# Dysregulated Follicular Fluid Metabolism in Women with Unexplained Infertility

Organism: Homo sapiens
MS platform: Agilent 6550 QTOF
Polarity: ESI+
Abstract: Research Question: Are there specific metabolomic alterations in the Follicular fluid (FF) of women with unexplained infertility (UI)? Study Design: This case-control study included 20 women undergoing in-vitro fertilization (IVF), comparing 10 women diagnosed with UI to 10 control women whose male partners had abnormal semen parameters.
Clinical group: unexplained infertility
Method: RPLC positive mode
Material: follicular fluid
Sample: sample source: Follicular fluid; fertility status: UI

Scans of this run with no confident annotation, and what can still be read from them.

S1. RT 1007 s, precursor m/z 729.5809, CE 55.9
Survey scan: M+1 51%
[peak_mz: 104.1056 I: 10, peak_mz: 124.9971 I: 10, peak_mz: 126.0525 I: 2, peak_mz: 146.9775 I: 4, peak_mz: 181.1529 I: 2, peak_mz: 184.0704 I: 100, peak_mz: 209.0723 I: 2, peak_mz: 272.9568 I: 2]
Composition C41H82N2O6P+; not identified further.

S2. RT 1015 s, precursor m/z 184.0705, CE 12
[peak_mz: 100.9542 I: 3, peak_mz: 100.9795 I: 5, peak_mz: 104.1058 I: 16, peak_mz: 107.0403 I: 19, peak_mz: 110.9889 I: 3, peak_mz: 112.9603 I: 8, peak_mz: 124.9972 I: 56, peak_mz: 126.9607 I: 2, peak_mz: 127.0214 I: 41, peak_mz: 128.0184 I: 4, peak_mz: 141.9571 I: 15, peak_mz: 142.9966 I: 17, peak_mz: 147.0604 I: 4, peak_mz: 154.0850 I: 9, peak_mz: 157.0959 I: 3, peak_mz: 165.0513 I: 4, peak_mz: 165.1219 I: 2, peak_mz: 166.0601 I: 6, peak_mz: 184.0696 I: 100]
Losses from the precursor: H2O to 166.0601, C3H9N to 124.9972, HPO3 to 104.1058. By mass alone: 104.1058 C5H14NO+. Commonly read as 104.1058 (choline), though other structures fit. No confident formula. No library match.

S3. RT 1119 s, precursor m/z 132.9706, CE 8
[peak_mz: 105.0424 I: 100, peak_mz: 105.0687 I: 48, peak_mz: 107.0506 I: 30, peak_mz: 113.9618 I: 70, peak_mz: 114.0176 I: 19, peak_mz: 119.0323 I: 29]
No confident formula. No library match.

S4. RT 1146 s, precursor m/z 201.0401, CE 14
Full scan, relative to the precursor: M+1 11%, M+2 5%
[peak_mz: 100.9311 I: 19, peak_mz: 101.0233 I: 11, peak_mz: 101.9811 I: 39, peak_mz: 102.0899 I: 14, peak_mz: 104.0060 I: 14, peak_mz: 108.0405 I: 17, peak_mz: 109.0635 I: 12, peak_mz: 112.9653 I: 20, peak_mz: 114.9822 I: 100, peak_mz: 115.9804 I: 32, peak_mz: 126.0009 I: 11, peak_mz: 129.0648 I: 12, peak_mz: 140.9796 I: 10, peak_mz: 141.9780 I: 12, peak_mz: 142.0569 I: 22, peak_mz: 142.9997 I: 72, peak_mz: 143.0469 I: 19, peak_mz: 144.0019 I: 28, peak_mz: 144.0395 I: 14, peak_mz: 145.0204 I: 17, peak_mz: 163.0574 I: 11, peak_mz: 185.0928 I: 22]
By mass alone: 101.0233 C4H5O3+. No confident formula. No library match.

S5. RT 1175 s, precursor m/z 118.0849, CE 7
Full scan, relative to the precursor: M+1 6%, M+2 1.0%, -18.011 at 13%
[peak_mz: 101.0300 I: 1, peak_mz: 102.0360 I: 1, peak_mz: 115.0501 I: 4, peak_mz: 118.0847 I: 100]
Tentative composition C5H12NO2+.

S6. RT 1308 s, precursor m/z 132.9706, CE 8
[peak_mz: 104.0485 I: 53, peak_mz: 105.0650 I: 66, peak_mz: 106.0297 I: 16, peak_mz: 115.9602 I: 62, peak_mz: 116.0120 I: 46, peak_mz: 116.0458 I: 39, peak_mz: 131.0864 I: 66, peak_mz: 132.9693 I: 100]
No confident formula. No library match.
